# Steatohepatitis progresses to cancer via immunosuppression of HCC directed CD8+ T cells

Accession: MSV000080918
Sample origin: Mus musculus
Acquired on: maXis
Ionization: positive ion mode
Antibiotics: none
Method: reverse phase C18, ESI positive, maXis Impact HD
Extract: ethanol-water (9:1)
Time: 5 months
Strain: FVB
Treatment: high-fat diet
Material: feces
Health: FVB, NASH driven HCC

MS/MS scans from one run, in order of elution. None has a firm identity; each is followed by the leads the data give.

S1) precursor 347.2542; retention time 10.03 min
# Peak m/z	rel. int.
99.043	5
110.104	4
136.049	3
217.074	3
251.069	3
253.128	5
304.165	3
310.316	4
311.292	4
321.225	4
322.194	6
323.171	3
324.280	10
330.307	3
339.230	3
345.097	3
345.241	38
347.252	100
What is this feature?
Ion formula probably C20H36NaO3+. A better scan would help confirm this.

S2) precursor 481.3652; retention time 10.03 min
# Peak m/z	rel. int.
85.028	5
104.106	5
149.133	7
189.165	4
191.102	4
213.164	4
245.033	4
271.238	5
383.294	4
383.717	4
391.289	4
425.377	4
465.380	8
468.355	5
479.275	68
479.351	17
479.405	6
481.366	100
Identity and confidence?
Low-mass fragments fit 149.133 C11H17+, 104.106 C5H14NO+, 85.028 C4H5O2+. No formula scored well. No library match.

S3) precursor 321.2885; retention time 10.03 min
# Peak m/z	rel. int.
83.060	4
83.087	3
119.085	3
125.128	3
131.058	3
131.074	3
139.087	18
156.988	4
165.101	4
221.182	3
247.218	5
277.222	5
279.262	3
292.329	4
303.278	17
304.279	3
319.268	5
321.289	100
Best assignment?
Ion formula probably C20H37N2O+.

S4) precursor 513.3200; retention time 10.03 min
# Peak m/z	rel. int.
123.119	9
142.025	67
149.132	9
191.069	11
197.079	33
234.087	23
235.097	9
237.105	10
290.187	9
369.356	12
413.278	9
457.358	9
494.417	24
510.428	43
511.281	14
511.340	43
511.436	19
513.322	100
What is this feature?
Low-mass fragments fit 149.132 C11H17+. No formula scored well. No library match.

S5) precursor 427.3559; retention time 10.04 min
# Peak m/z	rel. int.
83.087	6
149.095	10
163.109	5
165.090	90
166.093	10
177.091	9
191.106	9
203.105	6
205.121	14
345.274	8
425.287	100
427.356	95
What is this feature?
Ion formula probably C29H47O2+.

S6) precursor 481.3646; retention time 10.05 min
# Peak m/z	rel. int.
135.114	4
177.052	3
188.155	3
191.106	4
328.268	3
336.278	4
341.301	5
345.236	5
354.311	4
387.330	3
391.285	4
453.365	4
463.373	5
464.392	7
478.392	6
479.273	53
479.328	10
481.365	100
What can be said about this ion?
Ion formula probably C30H50NaO3+. Another ion of the same compound would help confirm this.

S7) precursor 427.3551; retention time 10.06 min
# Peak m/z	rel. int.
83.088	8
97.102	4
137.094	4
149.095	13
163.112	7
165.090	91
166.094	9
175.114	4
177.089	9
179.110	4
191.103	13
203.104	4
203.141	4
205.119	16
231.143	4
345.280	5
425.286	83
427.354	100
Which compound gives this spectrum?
Ion formula probably C29H47O2+.

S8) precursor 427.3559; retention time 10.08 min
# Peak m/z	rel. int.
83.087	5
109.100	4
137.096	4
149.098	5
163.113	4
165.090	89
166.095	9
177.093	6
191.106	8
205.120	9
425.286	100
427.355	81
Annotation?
Ion formula probably C29H47O2+.

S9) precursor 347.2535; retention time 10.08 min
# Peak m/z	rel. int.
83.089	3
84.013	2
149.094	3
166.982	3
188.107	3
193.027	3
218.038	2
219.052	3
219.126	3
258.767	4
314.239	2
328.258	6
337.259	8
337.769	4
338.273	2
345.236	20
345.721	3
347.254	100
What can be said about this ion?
Ion formula probably C20H36NaO3+. A better scan would help confirm this.

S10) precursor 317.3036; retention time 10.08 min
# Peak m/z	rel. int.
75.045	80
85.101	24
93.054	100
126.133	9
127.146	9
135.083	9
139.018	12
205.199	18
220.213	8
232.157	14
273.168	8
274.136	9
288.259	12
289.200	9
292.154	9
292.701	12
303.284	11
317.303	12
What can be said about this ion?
Tentatively the lipid MG O-16:0 (C19H40O3, [M+H]+). Confidence 0.63.
Peaks: 317.303 precursor; 127.146 C9H19+; 93.054 C3H9O3+; 85.101 C6H13+; 75.045 C3H7O2+

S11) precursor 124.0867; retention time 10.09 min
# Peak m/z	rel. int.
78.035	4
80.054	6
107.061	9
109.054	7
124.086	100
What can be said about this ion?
Ion formula probably C6H10N3+. A better scan would help confirm this.

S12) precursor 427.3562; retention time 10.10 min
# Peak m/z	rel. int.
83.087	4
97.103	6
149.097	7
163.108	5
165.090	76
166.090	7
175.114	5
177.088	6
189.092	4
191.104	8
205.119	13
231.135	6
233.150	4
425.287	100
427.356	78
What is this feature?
The ion is C29H47O2+. A better scan would help confirm this.

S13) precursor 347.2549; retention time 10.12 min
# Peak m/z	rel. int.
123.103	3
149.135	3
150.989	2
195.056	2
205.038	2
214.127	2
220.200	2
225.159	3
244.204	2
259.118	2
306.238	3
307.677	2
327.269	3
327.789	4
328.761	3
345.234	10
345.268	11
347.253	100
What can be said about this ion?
Ion formula probably C20H36NaO3+. A better scan would help confirm this.

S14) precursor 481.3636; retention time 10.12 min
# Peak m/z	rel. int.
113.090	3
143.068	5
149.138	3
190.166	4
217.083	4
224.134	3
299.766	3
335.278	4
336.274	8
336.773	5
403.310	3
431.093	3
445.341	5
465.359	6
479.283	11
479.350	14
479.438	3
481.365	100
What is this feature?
Ion formula probably C30H50NaO3+. Another ion of the same compound would help confirm this.

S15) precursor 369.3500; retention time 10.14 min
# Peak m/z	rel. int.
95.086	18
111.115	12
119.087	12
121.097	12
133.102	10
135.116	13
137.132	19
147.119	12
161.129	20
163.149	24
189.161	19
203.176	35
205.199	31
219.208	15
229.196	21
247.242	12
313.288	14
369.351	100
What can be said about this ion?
Ion formula probably C27H45+.

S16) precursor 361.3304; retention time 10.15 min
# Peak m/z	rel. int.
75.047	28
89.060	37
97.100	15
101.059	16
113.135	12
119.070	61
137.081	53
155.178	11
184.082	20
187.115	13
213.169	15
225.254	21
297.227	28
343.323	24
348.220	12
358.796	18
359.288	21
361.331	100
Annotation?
Ion formula probably C21H45O4+.

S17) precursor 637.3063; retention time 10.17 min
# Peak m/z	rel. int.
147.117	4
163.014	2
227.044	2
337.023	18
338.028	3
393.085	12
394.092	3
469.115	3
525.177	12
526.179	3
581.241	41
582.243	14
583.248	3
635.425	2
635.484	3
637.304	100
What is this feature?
Ion formula probably C33H51O8P2+. Confidence 0.58.
Candidates for C33H50O8P2 [M+H]+, with the chance of each: CC(C)(C)c1ccc(OP2(=O)OCC3(CO2)COP(=O)(Oc2ccc(C(C)(C)C)cc2C(C)(C)C)OC3)c(C(C)(C)C)c1 0.47; something else 0.53
Peaks: 637.304 precursor; 581.241 C29H43O8P2+ (loss of C4H8); 525.177 C25H35O8P2+; 469.115 C21H27O8P2+; 393.085 C15H23O8P2+; 163.014 C5H8O4P+; 147.117 C11H15+

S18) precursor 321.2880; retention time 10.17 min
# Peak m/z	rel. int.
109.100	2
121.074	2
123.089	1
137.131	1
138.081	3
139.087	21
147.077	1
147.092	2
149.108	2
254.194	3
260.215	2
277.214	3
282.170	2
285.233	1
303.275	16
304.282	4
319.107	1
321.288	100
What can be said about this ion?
Ion formula probably C20H37N2O+. A better scan would help confirm this.

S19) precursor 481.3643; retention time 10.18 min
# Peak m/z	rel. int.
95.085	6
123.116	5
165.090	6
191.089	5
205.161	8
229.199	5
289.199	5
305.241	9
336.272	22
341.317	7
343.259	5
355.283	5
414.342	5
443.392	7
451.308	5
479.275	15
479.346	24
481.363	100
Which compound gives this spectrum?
Ion formula probably C30H50NaO3+. Another ion of the same compound would help confirm this.

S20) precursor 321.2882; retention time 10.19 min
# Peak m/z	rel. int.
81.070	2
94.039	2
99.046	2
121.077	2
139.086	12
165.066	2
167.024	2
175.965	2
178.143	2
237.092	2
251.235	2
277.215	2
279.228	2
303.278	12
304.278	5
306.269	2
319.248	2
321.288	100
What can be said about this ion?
Ion formula probably C20H37N2O+.

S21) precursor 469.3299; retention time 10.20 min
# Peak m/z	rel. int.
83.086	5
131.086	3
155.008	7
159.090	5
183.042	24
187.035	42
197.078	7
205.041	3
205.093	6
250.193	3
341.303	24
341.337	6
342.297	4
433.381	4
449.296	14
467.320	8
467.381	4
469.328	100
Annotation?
Ion formula probably C30H45O4+. A better scan would help confirm this.

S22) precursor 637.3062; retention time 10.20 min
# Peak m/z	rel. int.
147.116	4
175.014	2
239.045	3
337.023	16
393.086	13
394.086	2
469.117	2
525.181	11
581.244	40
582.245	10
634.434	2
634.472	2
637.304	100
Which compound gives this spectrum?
Neutral losses: C4H8 to 581.244. Low-mass fragments fit 147.116 C11H15+. No formula scored well. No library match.

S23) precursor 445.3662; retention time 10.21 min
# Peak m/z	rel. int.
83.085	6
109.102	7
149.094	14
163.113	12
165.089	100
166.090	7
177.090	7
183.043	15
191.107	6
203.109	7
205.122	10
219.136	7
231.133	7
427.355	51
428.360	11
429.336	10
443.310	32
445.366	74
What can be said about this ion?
Likely formula C29H48O3 ([M+H]+, ion C29H49O3+). Likely class: Prenol lipids. Confidence 0.76.
Peaks: 445.366 precursor; 429.336 C28H45O3+ (loss of CH4); 427.355 C29H47O2+ (loss of H2O); 219.136 C14H19O2+; 205.122 C13H17O2+; 191.107 C12H15O2+; 177.090 C11H13O2+; 165.089 C10H13O2+; 149.094 C10H13O+; 83.085 C6H11+

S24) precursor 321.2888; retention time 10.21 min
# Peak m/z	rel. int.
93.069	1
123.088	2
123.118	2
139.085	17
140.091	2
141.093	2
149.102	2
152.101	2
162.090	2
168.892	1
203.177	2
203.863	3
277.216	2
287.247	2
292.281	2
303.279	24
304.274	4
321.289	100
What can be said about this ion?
Likely formula C20H36N2O ([M+H]+, ion C20H37N2O+). Confidence 0.70.
Peaks: 321.289 precursor; 303.279 C20H35N2+ (loss of H2O); 287.247 C19H31N2+ (loss of CH6O); 203.177 C15H23+; 162.090 C10H12NO+; 139.085 C7H11N2O+; 93.069 C7H9+

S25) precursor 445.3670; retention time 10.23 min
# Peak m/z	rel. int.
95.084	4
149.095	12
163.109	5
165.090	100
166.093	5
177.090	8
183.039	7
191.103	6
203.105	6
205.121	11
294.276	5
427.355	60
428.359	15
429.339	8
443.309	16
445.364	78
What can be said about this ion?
Likely formula C29H48O3 ([M+H]+, ion C29H49O3+). Likely class: Prenol lipids. Confidence 0.81.
Candidates for C29H48O3 [M+H]+, with the chance of each: Cc1c(C)c2c(c(C)c1O)CC(=O)C(C)(CCCC(C)CCCC(C)CCCC(C)C)O2 0.04; Cc1c(C)c2c(c(C)c1O)CCC(C)(CCCC(C)CCCC(C)CCCC(C)C=O)O2 (in silico) 0.03; Cc1c(C)c2c(c(C)c1O)CCC(C)(CCCC(C)CCCC(C)CCCC1(C)CO1)O2 (in silico) 0.03; something else 0.90
Peaks: 445.364 precursor; 427.355 C29H47O2+ (loss of H2O); 205.121 C13H17O2+; 203.105 C13H15O2+; 177.090 C11H13O2+; 165.090 C10H13O2+; 149.095 C10H13O+; 95.084 C7H11+
